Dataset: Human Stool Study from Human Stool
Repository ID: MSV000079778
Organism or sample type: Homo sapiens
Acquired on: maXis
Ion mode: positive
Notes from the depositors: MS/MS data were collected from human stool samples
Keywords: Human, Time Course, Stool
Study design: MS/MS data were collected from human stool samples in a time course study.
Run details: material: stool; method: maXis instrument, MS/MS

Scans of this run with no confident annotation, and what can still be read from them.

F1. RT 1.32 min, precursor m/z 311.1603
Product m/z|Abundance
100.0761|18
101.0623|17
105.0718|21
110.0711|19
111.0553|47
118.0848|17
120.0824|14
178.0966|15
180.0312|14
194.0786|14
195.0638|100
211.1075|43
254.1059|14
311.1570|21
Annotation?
By mass alone: 118.0848 C5H12NO2+. Candidate ion formulas, none certain: C15H23N2O5+ 0.25.

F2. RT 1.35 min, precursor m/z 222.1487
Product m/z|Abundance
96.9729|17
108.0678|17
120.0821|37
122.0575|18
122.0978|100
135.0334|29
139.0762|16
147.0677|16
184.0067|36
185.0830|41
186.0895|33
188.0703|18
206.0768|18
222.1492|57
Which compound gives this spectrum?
Ion formula probably C13H20NO2+. Some main peaks are unassigned, so the spectrum may be mixed.

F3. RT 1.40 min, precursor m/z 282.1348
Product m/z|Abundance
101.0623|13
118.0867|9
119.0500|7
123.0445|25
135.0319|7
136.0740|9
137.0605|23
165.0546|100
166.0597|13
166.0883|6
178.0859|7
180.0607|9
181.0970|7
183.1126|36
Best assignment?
Assigned ions: 165.0546 C9H9O3+, 123.0445 C7H7O2+. Ion formula probably C14H20NO5+. Estimated probability 0.82.

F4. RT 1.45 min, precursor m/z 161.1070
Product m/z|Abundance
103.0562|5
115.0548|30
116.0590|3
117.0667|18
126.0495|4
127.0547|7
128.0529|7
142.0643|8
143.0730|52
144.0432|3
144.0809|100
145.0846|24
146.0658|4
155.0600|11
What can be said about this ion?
Losses from the precursor: NH3 to 144.0809. Likely Tryptamine, NCCc1c[nH]c2ccccc12 (C10H12N2, [M+H]+). Class: Indoles and derivatives. Estimated probability 0.83.
Ranked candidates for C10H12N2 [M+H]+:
- Tryptamine, NCCc1c[nH]c2ccccc12 (0.83)
- none of these (0.17)

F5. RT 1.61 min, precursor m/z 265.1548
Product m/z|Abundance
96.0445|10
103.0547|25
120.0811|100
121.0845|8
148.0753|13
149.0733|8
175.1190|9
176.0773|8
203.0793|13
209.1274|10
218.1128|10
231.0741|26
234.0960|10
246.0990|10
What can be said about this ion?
Ion formula probably C14H21N2O3+. Estimated probability 0.55.

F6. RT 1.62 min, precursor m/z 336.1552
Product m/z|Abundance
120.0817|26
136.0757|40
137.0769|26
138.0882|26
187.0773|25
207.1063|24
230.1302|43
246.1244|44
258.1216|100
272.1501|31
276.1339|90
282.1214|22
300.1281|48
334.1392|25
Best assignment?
Losses from the precursor: 3 H2O to 282.1214, C2H4O2 to 276.1339.

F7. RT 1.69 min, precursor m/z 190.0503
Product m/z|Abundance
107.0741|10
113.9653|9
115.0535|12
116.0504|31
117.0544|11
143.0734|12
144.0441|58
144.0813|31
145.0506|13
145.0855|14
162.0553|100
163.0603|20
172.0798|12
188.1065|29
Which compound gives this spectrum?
Losses from the precursor: CO to 162.0553, CH2O2 to 144.0441, C2H2O3 to 116.0504. Likely formula C10H7NO3 ([M+H]+, ion C10H8NO3+). Estimated probability 0.87.

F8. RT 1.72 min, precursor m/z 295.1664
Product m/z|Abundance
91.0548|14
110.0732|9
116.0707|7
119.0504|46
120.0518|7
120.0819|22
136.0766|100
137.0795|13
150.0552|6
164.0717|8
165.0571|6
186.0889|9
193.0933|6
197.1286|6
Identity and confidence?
Fragments: 164.0717 C9H10NO2+, 136.0766 C8H10NO+, 120.0819 C8H10N+, 119.0504 C8H7O+, 116.0707 C5H10NO2+, 91.0548 C7H7+. Likely formula C15H22N2O4 ([M+H]+, ion C15H23N2O4+). Class: Carboxylic acids and derivatives. Estimated probability 0.85.

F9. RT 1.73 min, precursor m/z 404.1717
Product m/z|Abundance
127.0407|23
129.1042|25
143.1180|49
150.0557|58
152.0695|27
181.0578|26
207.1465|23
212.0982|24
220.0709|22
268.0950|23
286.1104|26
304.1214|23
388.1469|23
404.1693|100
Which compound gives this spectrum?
Ion formula probably C21H26NO7+. This scan alone may not settle the call. Estimated probability 0.73.

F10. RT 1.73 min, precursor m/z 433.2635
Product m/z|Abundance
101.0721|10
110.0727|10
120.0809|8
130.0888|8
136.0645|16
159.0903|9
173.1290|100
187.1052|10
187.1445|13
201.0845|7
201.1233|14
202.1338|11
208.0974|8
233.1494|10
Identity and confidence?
By mass alone: 101.0721 C4H9N2O+.

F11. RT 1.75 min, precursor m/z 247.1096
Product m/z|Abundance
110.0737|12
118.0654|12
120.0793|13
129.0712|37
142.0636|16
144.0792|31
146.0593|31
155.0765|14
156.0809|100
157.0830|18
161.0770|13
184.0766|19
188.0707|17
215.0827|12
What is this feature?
Losses from the precursor: CH4O to 215.0827, C5H7NO3 to 118.0654. Peaks explained: 156.0809 C11H10N+, 146.0593 C9H8NO+, 129.0712 C10H9+. Ion formula probably C13H15N2O3+. Estimated probability 0.53.

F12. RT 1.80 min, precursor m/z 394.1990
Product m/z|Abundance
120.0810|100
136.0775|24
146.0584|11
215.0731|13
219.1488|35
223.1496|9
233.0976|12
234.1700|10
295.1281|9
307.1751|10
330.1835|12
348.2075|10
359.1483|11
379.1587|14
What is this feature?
Losses from the precursor: CH2O2 + H2O to 330.1835. Candidate ion formulas, none certain: C24H28NO4+ 0.53. If C24H28NO4+: peaks explained: 136.0775 C8H10NO+, 120.0810 C8H10N+.

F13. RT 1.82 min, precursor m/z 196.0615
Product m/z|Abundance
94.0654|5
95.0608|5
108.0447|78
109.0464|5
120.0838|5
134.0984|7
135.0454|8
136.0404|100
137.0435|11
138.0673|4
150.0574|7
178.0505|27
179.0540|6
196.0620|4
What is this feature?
Losses from the precursor: H2O to 178.0505, C2H4O2 to 136.0404. Likely N-Acetyl Mesalazine, CC(=O)Nc1ccc(O)c(C(=O)O)c1 (C9H9NO4, [M+H]+). Class: Benzene and substituted derivatives. Estimated probability 0.82.
Ranked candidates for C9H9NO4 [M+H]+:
- N-Acetyl Mesalazine, CC(=O)Nc1ccc(O)c(C(=O)O)c1 (0.82)
- none of these (0.18)

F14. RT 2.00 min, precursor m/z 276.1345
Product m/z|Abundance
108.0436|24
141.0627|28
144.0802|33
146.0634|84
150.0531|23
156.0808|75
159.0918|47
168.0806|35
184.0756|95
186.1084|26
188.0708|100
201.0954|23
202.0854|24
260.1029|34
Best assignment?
Unassigned.

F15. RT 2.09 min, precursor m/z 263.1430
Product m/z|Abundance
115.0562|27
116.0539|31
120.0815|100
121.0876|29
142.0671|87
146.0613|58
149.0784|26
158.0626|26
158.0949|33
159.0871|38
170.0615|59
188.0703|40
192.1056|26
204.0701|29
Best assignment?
Losses from the precursor: C3H9N to 204.0701. Candidate ion formulas, none certain: C11H23N2O3S+ 0.09.

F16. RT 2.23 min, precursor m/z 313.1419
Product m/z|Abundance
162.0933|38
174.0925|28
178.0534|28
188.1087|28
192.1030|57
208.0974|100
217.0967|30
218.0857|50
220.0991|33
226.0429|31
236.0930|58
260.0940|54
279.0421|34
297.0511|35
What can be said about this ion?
Ion formula probably C14H21N2O6+. This scan alone may not settle the call. Estimated probability 0.68.

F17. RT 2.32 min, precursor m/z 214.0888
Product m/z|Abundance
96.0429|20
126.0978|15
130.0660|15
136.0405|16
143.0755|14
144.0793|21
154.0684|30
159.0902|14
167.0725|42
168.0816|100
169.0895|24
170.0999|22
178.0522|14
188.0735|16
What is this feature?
Losses from the precursor: CO2 to 170.0999, C2H4O2 to 154.0684, C6H6 to 136.0405. The ion is C13H12NO2+. This scan alone may not settle the call. Some main peaks are unassigned, so the spectrum may be mixed.

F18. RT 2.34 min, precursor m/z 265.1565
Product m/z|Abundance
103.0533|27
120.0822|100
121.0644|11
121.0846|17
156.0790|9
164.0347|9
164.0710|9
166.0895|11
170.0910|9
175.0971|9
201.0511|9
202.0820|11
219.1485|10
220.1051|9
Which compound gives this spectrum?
Ion formula probably C14H21N2O3+. This scan alone may not settle the call. Estimated probability 0.65.

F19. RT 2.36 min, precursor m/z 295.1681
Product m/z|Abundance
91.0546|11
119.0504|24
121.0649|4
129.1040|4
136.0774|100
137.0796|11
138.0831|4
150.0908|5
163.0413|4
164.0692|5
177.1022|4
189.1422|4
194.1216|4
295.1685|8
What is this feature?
Likely formula C15H22N2O4 ([M+H]+, ion C15H23N2O4+). This scan alone may not settle the call. Estimated probability 0.82.

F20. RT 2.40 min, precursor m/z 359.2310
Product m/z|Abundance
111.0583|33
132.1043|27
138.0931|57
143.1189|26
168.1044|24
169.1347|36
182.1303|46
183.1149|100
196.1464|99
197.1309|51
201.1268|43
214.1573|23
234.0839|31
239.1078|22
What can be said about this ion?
By mass alone: 138.0931 C8H12NO+.

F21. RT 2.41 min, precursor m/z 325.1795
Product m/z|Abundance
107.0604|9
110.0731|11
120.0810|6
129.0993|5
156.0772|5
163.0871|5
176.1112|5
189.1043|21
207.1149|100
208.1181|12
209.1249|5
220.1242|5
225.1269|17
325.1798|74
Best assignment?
Assigned ions: 207.1149 C11H15N2O2+, 189.1043 C11H13N2O+, 120.0810 C8H10N+, 107.0604 C6H7N2+. Ion formula probably C16H25N2O5+. Estimated probability 0.84.

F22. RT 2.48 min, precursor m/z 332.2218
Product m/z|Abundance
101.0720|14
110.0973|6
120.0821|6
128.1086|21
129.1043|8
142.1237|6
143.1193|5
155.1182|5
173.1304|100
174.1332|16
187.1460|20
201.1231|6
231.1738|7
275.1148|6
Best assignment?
Likely formula C15H29N3O5 ([M+H]+, ion C15H30N3O5+). Class: Carboxylic acids and derivatives. This scan alone may not settle the call. Estimated probability 0.92.

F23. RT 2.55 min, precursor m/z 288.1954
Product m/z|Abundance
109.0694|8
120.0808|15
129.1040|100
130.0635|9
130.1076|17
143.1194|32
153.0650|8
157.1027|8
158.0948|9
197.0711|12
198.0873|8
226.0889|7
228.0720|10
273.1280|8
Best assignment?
By mass alone: 129.1040 C6H13N2O+.

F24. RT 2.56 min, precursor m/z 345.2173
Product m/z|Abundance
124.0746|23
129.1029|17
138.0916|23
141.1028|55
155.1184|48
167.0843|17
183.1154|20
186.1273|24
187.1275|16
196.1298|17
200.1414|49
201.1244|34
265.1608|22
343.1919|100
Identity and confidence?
Ion formula probably C15H29N4O5+. This scan alone may not settle the call. Estimated probability 0.64.

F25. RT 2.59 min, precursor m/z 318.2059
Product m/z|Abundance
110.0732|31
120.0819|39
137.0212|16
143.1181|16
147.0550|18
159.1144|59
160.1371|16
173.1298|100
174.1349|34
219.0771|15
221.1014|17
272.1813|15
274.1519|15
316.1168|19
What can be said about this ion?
Ion formula probably C19H28NO3+. Some main peaks are unassigned, so the spectrum may be mixed.

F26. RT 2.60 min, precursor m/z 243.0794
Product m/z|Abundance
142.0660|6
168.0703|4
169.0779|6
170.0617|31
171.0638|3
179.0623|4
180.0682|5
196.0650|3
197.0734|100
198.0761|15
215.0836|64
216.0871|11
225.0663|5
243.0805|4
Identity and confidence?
Likely calcium adduct ion: CaC10H16N2ONa+. Estimated probability 0.69.

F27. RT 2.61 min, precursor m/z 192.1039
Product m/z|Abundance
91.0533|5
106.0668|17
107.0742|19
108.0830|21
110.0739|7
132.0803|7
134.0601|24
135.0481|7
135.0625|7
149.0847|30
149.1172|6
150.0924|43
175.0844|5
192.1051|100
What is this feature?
Losses from the precursor: C2H2O to 150.0924. Candidate ion formulas, none certain: C11H14NO2+ 0.76. The first would be C11H13NO2 as [M+H]+.

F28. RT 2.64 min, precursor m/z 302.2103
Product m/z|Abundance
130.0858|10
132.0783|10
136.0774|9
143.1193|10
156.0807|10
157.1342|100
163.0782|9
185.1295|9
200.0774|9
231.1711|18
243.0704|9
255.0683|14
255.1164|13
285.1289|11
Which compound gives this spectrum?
Ion formula probably C14H28N3O4+. This scan alone may not settle the call. Estimated probability 0.57.
Ranked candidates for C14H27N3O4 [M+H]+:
- Val-Ala-Ile, CCC(C)C(NC(=O)C(C)NC(=O)C(N)C(C)C)C(=O)O (0.12)
- Gly-Ile-Ile, CCC(C)C(NC(=O)C(NC(=O)CN)C(C)CC)C(=O)O (0.03)
- Ala-Val-Ile, CCC(C)C(NC(=O)C(NC(=O)C(C)N)C(C)C)C(=O)O (0.03)
- none of these (0.82)

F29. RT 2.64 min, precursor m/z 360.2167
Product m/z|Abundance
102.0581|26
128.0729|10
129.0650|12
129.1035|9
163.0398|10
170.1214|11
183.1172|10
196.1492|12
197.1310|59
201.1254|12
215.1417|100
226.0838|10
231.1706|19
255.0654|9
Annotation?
Likely formula C16H29N3O6 ([M+H]+, ion C16H30N3O6+). This scan alone may not settle the call. Estimated probability 0.77.
